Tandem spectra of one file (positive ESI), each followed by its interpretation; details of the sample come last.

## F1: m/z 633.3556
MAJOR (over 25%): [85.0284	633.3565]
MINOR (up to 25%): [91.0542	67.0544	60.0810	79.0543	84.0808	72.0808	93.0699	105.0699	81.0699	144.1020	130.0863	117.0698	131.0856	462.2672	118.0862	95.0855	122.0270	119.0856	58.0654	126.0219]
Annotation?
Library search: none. Ranked ion formulas (unconfirmed): C34H53N2O7S+ 0.23. Fragments with one fitting formula: 144.1020 C7H14NO2+, 131.0856 C10H11+, 130.0863 C6H12NO2+, 119.0856 C9H11+, 118.0862 C5H12NO2+, 117.0698 C9H9+, 105.0699 C8H9+, 95.0855 C7H11+, 93.0699 C7H9+, 91.0542 C7H7+, 85.0284 C4H5O2+, 84.0808 C5H10N+, 81.0699 C6H9+, 79.0543 C6H7+, 72.0808 C4H10N+, 67.0544 C5H7+, 60.0810 C3H10N+, 58.0654 C3H8N+. Possible markers: 91.0542 (benzyl or tropylium), 85.0284 (the acylcarnitine marker). Retention 2.8 min.

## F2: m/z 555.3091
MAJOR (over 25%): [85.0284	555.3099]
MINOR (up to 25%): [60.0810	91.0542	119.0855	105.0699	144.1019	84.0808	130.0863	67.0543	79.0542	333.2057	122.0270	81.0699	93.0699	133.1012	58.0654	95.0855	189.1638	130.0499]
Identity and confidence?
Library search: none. Ranked ion formulas (unconfirmed): C28H47N2O7S+ 0.57. Assuming C28H47N2O7S+: peaks explained: 333.2057 C20H29O4+, 144.1019 C7H14NO2+, 133.1012 C10H13+, 130.0863 C6H12NO2+, 122.0270 C3H8NO2S+, 119.0855 C9H11+, 105.0699 C8H9+, 93.0699 C7H9+, 91.0542 C7H7+, 85.0284 C4H5O2+, 84.0808 C5H10N+, 81.0699 C6H9+, 79.0542 C6H7+, 67.0543 C5H7+, 60.0810 C3H10N+, 58.0654 C3H8N+. Retention 2.7 min.

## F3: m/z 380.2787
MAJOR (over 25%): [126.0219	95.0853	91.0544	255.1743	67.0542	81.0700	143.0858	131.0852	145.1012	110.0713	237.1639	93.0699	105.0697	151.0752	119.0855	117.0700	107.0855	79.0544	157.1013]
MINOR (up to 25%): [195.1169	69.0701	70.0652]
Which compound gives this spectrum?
Ion formula probably C22H38NO4+. A better scan would help confirm this. Estimated probability 0.85. Retention 2.8 min.
Peak formulas, by exact mass: 67.0542 C5H7+; 69.0701 C5H9+; 70.0652 C4H8N+; 79.0544 C6H7+; 81.0700 C6H9+; 91.0544 C7H7+; 93.0699 C7H9+; 95.0853 C7H11+; 105.0697 C8H9+; 107.0855 C8H11+; 117.0700 C9H9+; 119.0855 C9H11+; 131.0852 C10H11+; 143.0858 C11H11+; 145.1012 C11H13+; 151.0752 C9H11O2+; 157.1013 C12H13+; 195.1169 C15H15+

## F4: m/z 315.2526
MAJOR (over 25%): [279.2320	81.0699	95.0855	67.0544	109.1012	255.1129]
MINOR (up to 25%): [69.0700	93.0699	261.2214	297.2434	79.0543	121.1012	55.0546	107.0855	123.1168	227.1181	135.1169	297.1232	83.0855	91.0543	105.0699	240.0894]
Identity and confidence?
A weak lead: FA 18:1;O2, C18H34O4, [M+H]+. Estimated probability 0.54. Retention 2.6 min.
Peak formulas, by exact mass: 55.0546 C4H7+; 67.0544 C5H7+; 69.0700 C5H9+; 79.0543 C6H7+; 81.0699 C6H9+; 83.0855 C6H11+; 91.0543 C7H7+; 93.0699 C7H9+; 95.0855 C7H11+; 105.0699 C8H9+; 107.0855 C8H11+; 109.1012 C8H13+; 121.1012 C9H13+; 123.1168 C9H15+; 135.1169 C10H15+; 261.2214 C18H29O+ loss of 3 H2O; 279.2320 C18H31O2+ loss of 2 H2O; 297.2434 C18H33O3+ loss of H2O

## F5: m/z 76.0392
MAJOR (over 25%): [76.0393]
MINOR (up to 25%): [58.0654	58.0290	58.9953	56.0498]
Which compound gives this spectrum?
Ion C2H6NO2+, likely [M+H]+ of C2H5NO2; structure open. Retention 2.7 min.

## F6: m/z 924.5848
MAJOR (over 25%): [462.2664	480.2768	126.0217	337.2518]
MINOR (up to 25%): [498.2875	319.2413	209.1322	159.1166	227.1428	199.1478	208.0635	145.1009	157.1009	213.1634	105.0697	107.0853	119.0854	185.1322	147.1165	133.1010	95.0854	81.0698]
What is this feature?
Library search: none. No formula scored well. Fragments with one fitting formula: 159.1166 C12H15+, 157.1009 C12H13+, 147.1165 C11H15+, 145.1009 C11H13+, 133.1010 C10H13+, 119.0854 C9H11+, 107.0853 C8H11+, 105.0697 C8H9+, 95.0854 C7H11+, 81.0698 C6H9+. Retention 2.7 min.

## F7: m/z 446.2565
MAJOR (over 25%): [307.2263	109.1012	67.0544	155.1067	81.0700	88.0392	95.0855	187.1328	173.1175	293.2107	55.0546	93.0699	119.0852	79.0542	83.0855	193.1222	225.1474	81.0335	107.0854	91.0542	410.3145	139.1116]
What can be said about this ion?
Ion formula probably C22H40NO6S+. Estimated probability 0.88. Retention 2.7 min.
Peak formulas, by exact mass: 55.0546 C4H7+; 67.0544 C5H7+; 79.0542 C6H7+; 81.0335 C5H5O+; 81.0700 C6H9+; 83.0855 C6H11+; 88.0392 C3H6NO2+; 91.0542 C7H7+; 93.0699 C7H9+; 95.0855 C7H11+; 107.0854 C8H11+; 109.1012 C8H13+; 119.0852 C9H11+; 139.1116 C9H15O+; 155.1067 C9H15O2+; 173.1175 C9H17O3+; 187.1328 C10H19O3+; 193.1222 C12H17O2+; 293.2107 C18H29O3+; 307.2263 C19H31O3+

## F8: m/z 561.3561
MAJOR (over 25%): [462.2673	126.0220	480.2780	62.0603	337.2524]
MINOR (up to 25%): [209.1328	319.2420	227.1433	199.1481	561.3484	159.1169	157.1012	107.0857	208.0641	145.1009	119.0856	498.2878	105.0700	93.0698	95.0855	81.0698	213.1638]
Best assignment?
Ion C28H53N2O7S+, likely [M+NH4]+ of C28H49NO7S; structure open. Likely class: Steroids and steroid derivatives. Estimated probability 0.84. Retention 2.7 min.
Peak formulas, by exact mass: 62.0603 C2H8NO+; 81.0698 C6H9+; 93.0698 C7H9+; 95.0855 C7H11+; 105.0700 C8H9+; 107.0857 C8H11+; 119.0856 C9H11+; 126.0220 C2H8NO3S+; 145.1009 C11H13+; 157.1012 C12H13+; 159.1169 C12H15+; 199.1481 C15H19+; 208.0641 C7H14NO4S+; 213.1638 C16H21+; 227.1433 C16H19O+; 319.2420 C16H35N2O2S+; 337.2524 C16H37N2O3S+; 462.2673 C26H40NO4S+ loss of C2H13NO3; 480.2780 C26H42NO5S+ loss of C2H11NO2; 498.2878 C26H44NO6S+ loss of C2H9NO
Chance of each structure for C28H49NO7S [M+NH4]+: 0.07 CCOC1CCC2(C)C(C1)CC(O)C1C2CC(O)C2(C)C(C(C)CCC(=O)NCCS(=O)(=O)O)CCC12 (in silico); 0.06 CCOC1CC2CC(O)CCC2(C)C2CC(O)C3(C)C(C(C)CCC(=O)NCCS(=O)(=O)O)CCC3C12 (in silico); 0.87 something else

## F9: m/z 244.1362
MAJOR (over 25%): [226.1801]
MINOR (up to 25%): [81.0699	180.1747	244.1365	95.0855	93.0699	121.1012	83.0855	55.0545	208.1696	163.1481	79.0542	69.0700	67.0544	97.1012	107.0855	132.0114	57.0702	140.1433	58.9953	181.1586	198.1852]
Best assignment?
Ion C12H22NO2S+, likely [M+H]+ of C12H21NO2S; structure open. Estimated probability 0.81. Retention 2.6 min.
Peak formulas, by exact mass: 55.0545 C4H7+; 57.0702 C4H9+; 58.9953 C2H3S+; 67.0544 C5H7+; 69.0700 C5H9+; 79.0542 C6H7+; 81.0699 C6H9+; 83.0855 C6H11+; 93.0699 C7H9+; 95.0855 C7H11+; 97.1012 C7H13+; 107.0855 C8H11+; 121.1012 C9H13+; 132.0114 C4H6NO2S+; 140.1433 C9H18N+; 163.1481 C12H19+ loss of H3NO2S; 180.1747 C12H22N+ loss of O2S; 181.1586 C12H21O+ loss of HNOS; 244.1365 precursor
Chance of each structure for C12H21NO2S [M+H]+: 0.18 CCCCCC=CCC1NC(C(=O)O)CS1 (in silico); 0.82 something else

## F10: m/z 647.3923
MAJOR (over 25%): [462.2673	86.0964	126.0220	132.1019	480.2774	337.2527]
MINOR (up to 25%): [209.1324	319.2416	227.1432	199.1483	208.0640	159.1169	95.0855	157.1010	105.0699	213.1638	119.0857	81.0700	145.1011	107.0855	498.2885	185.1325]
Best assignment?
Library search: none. No formula scored well. Fragments with one fitting formula: 159.1169 C12H15+, 157.1010 C12H13+, 145.1011 C11H13+, 132.1019 C6H14NO2+, 119.0857 C9H11+, 107.0855 C8H11+, 105.0699 C8H9+, 95.0855 C7H11+, 86.0964 C5H12N+, 81.0700 C6H9+. Possible markers: 86.0964 (leucine or isoleucine immonium). Retention 2.7 min.

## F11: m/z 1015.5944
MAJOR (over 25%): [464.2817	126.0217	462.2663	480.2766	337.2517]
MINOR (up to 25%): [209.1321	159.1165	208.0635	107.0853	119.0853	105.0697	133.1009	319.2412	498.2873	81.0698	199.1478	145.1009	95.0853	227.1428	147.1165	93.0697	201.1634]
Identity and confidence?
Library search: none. No formula scored well. Fragments with one fitting formula: 159.1165 C12H15+, 147.1165 C11H15+, 145.1009 C11H13+, 133.1009 C10H13+, 119.0853 C9H11+, 107.0853 C8H11+, 105.0697 C8H9+, 95.0853 C7H11+, 93.0697 C7H9+, 81.0698 C6H9+. Retention 2.7 min.

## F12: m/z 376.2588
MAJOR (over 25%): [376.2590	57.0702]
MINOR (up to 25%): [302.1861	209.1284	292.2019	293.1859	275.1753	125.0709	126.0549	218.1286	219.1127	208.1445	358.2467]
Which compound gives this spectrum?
[M+H]+ of C21H33N3O3, probably CC(C)(C)C(=O)Nc1cc(NC(=O)C(C)(C)C)cc(NC(=O)C(C)(C)C)c1. Likely class: Benzene and substituted derivatives. Estimated probability 0.75. Retention 2.8 min.
Peak formulas, by exact mass: 57.0702 C4H9+ (*C(C)(C)C); 125.0709 C6H9N2O+; 126.0549 C6H8NO2+; 208.1445 C11H18N3O+; 209.1284 C11H17N2O2+; 218.1286 C12H16N3O+; 219.1127 C12H15N2O2+; 275.1753 C16H23N2O2+ (*c1cc(NC(=O)C(C)(C)C)cc(NC(=O)C(C)(C)C)c1); 292.2019 C16H26N3O2+ (*Nc1cc(NC(=O)C(C)(C)C)cc(NC(=O)C(C)(C)C)c1); 293.1859 C16H25N2O3+ loss of C5H9N; 302.1861 C17H24N3O2+ loss of C4H10O; 376.2590 precursor
Chance of each structure for C21H33N3O3 [M+H]+: 0.75 CC(C)(C)C(=O)Nc1cc(NC(=O)C(C)(C)C)cc(NC(=O)C(C)(C)C)c1; 0.25 something else

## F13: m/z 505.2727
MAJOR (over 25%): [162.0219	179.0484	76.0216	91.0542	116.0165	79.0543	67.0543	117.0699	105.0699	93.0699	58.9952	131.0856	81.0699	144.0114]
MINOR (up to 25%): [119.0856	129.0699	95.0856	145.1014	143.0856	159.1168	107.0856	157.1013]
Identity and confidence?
Ion formula probably C27H41N2O5S+. Estimated probability 0.64. Retention 2.8 min.
Peak formulas, by exact mass: 58.9952 C2H3S+; 67.0543 C5H7+; 76.0216 C2H6NS+; 79.0543 C6H7+; 81.0699 C6H9+; 91.0542 C7H7+; 93.0699 C7H9+; 95.0856 C7H11+; 105.0699 C8H9+; 107.0856 C8H11+; 116.0165 C4H6NOS+; 117.0699 C9H9+; 119.0856 C9H11+; 129.0699 C10H9+; 131.0856 C10H11+; 143.0856 C11H11+; 144.0114 C5H6NO2S+; 145.1014 C11H13+; 157.1013 C12H13+; 159.1168 C12H15+; 162.0219 C5H8NO3S+

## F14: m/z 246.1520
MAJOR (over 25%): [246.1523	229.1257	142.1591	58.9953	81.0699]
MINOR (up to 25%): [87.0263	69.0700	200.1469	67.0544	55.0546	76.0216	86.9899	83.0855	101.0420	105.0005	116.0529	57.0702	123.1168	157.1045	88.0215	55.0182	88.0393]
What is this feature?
[M+H]+ of C12H23NO2S, probably 2-octyl-1,3-thiazolidine-4-carboxylic acid, CCCCCCCCC1NC(C(=O)O)CS1. Likely class: Carboxylic acids and derivatives. Estimated probability 0.70. Retention 2.6 min.
Peak formulas, by exact mass: 55.0182 C3H3O+; 55.0546 C4H7+; 57.0702 C4H9+ (*CCCC); 58.9953 C2H3S+; 67.0544 C5H7+; 69.0700 C5H9+; 76.0216 C2H6NS+; 81.0699 C6H9+; 83.0855 C6H11+; 86.9899 C3H3OS+; 87.0263 C4H7S+; 88.0215 C3H6NS+; 88.0393 C3H6NO2+; 101.0420 C5H9S+; 105.0005 C3H5O2S+; 116.0529 C5H10NS+; 123.1168 C9H15+; 142.1591 C9H20N+; 157.1045 C9H17S+ loss of C3H7NO2; 200.1469 C11H22NS+ loss of CH2O2; 229.1257 C12H21O2S+ loss of NH3; 246.1523 precursor
Chance of each structure for C12H23NO2S [M+H]+: 0.70 2-octyl-1,3-thiazolidine-4-carboxylic acid, CCCCCCCCC1NC(C(=O)O)CS1; 0.30 something else

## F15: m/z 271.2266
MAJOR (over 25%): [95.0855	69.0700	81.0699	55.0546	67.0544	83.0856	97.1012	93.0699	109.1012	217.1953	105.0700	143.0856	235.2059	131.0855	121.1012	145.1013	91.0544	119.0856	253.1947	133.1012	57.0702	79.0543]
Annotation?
The ion is C16H31O3+. Likely class: Fatty Acyls. Estimated probability 1.00. Retention 2.6 min.
Peak formulas, by exact mass: 55.0546 C4H7+; 57.0702 C4H9+; 67.0544 C5H7+; 69.0700 C5H9+; 79.0543 C6H7+; 81.0699 C6H9+; 83.0856 C6H11+; 91.0544 C7H7+; 93.0699 C7H9+; 95.0855 C7H11+; 97.1012 C7H13+; 105.0700 C8H9+; 109.1012 C8H13+; 119.0856 C9H11+; 121.1012 C9H13+; 131.0855 C10H11+; 133.1012 C10H13+; 145.1013 C11H13+; 217.1953 C16H25+ loss of 3 H2O; 235.2059 C16H27O+ loss of 2 H2O

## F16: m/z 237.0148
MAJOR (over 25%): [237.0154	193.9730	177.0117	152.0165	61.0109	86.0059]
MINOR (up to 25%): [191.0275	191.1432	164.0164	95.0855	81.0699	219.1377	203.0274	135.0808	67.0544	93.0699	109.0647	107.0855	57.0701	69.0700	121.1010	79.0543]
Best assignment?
Tentatively 2-(4,5-dihydro-1,3-thiazol-2-yl)-1,3-benzothiazol-6-ol, Oc1ccc2nc(C3=NCCS3)sc2c1 (C10H8N2OS2, [M+H]+). Likely class: Benzothiazoles. Estimated probability 0.51. Retention 2.7 min.
Peak formulas, by exact mass: 61.0109 C2H5S+; 86.0059 C3H4NS+; 152.0165 C7H6NOS+ loss of C3H3NS; 164.0164 C8H6NOS+ loss of C2H3NS; 177.0117 C8H5N2OS+ loss of C2H4S; 191.0275 C9H7N2OS+ loss of CH2S; 203.0274 C10H7N2OS+ loss of H2S; 237.0154 precursor
Chance of each structure for C10H8N2OS2 [M+H]+: 0.51 2-(4,5-dihydro-1,3-thiazol-2-yl)-1,3-benzothiazol-6-ol, Oc1ccc2nc(C3=NCCS3)sc2c1; 0.04 2-(4,5-dihydro-1,3-thiazol-2-yl)-1,2-benzothiazol-3-one, O=c1c2ccccc2sn1C1=NCCS1; 0.04 2-(4,5-dihydro-1,3-thiazol-2-yl)-1,3-benzothiazol-4-ol, Oc1cccc2sc(C3=NCCS3)nc12; 0.41 something else

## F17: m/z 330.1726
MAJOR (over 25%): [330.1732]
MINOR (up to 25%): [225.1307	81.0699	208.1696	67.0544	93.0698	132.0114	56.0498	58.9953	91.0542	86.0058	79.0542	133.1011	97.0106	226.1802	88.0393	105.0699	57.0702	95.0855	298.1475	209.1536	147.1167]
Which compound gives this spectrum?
The ion is C16H28NO4S+. A better scan would help confirm this. Estimated probability 0.92. Retention 2.6 min.
Peak formulas, by exact mass: 56.0498 C3H6N+; 57.0702 C4H9+; 58.9953 C2H3S+; 67.0544 C5H7+; 79.0542 C6H7+; 81.0699 C6H9+; 86.0058 C3H4NS+; 88.0393 C3H6NO2+; 91.0542 C7H7+; 93.0698 C7H9+; 95.0855 C7H11+; 97.0106 C5H5S+; 105.0699 C8H9+; 132.0114 C4H6NO2S+; 133.1011 C10H13+; 147.1167 C11H15+; 208.1696 C13H22NO+; 209.1536 C13H21O2+; 225.1307 C13H21OS+; 226.1802 C13H24NO2+; 298.1475 C15H24NO3S+ loss of CH4O; 330.1732 precursor

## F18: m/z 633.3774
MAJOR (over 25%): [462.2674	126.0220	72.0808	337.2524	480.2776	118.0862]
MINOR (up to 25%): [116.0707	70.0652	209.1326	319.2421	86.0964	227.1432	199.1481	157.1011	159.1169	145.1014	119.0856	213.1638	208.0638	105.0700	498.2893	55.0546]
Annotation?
Ion formula probably C31H57N2O9S+. Estimated probability 0.62. Retention 2.6 min.
Peak formulas, by exact mass: 55.0546 C4H7+; 70.0652 C4H8N+; 72.0808 C4H10N+; 86.0964 C5H12N+; 105.0700 C8H9+; 116.0707 C5H10NO2+; 118.0862 C5H12NO2+; 119.0856 C9H11+; 126.0220 C2H8NO3S+; 145.1014 C11H13+; 157.1011 C12H13+; 159.1169 C12H15+; 199.1481 C15H19+; 208.0638 C7H14NO4S+; 213.1638 C16H21+; 227.1432 C16H19O+; 498.2893 C26H44NO6S+

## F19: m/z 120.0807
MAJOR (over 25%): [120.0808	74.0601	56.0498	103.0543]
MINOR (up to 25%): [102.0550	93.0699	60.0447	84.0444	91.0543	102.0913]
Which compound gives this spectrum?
The ion is C8H10N+. Retention 2.5 min.

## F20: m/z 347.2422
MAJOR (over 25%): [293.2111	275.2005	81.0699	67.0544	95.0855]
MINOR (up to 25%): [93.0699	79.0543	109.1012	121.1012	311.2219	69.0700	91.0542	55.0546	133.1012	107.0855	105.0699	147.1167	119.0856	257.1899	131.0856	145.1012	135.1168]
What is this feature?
Ion C18H35O6+, likely [M+H]+ of C18H34O6; structure open. Likely class: Fatty Acyls. Estimated probability 0.98. Retention 2.5 min.
Peak formulas, by exact mass: 55.0546 C4H7+; 67.0544 C5H7+; 69.0700 C5H9+; 79.0543 C6H7+; 81.0699 C6H9+; 91.0542 C7H7+; 93.0699 C7H9+; 95.0855 C7H11+; 105.0699 C8H9+; 107.0855 C8H11+; 109.1012 C8H13+; 119.0856 C9H11+; 121.1012 C9H13+; 131.0856 C10H11+; 133.1012 C10H13+; 135.1168 C10H15+; 145.1012 C11H13+; 147.1167 C11H15+; 257.1899 C18H25O+ loss of H10O5; 275.2005 C18H27O2+ loss of H8O4; 293.2111 C18H29O3+ loss of 3 H2O; 311.2219 C18H31O4+ loss of 2 H2O
Chance of each structure for C18H34O6 [M+H]+: 0.30 Phloionic acid, O=C(O)CCCCCCCC(O)C(O)CCCCCCCC(=O)O; 0.70 something else

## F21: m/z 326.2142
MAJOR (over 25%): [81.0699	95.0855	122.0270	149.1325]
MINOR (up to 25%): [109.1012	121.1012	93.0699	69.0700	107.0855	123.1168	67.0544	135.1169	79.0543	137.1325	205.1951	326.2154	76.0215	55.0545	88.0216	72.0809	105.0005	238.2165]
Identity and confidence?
[M+H]+ of C18H31NO2S, probably S-farnesylcysteine, CC(C)=CCCC(C)=CCCC(C)=CCSCC(N)C(=O)O. Likely class: Prenol lipids. Estimated probability 0.70. Retention 2.8 min.
Peak formulas, by exact mass: 55.0545 C4H7+ (*C=C(C)C); 67.0544 C5H7+; 69.0700 C5H9+ (*CC=C(C)C); 72.0809 C4H10N+; 76.0215 C2H6NS+; 79.0543 C6H7+; 81.0699 C6H9+; 88.0216 C3H6NS+; 93.0699 C7H9+; 95.0855 C7H11+; 107.0855 C8H11+; 109.1012 C8H13+; 121.1012 C9H13+; 122.0270 C3H8NO2S+; 123.1168 C9H15+ (*C=C(C)CCC=C(C)C); 135.1169 C10H15+; 137.1325 C10H17+ (*CC=C(C)CCC=C(C)C); 149.1325 C11H17+; 205.1951 C15H25+ (*CC=C(C)CCC=C(C)CCC=C(C)C); 326.2154 precursor
Chance of each structure for C18H31NO2S [M+H]+: 0.70 S-farnesylcysteine, CC(C)=CCCC(C)=CCCC(C)=CCSCC(N)C(=O)O; 0.08 CC(C)=CCCC(C)=CCCC(C)=CCNC(CS)C(=O)O; 0.22 something else

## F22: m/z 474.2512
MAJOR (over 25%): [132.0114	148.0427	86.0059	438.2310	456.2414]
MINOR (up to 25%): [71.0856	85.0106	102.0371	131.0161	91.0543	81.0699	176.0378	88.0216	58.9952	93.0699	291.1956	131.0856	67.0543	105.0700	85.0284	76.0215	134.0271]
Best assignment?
Ion C23H40NO7S+, likely [M+H]+ of C23H39NO7S; structure open. Likely class: Carboxylic acids and derivatives. Estimated probability 0.86. Retention 2.6 min.
Peak formulas, by exact mass: 58.9952 C2H3S+; 67.0543 C5H7+; 71.0856 C5H11+; 76.0215 C2H6NS+; 81.0699 C6H9+; 85.0106 C4H5S+; 85.0284 C4H5O2+; 86.0059 C3H4NS+; 88.0216 C3H6NS+; 91.0543 C7H7+; 93.0699 C7H9+; 102.0371 C4H8NS+; 105.0700 C8H9+; 131.0161 C5H7O2S+; 131.0856 C10H11+; 132.0114 C4H6NO2S+; 134.0271 C4H8NO2S+; 148.0427 C5H10NO2S+; 176.0378 C6H10NO3S+; 291.1956 C18H27O3+; 438.2310 C23H36NO5S+ loss of 2 H2O; 456.2414 C23H38NO6S+ loss of H2O

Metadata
Source: Mus musculus
MS platform: Q Exactive
Method: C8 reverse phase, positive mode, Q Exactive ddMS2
Treatment: uninfected control
Distance from anus: 15 cm
Material: small intestine tissue
Time: 89 days post infection
Health: healthy
Setting: ileum
Study: Mice GIMap Small-Intestine Positive
Repository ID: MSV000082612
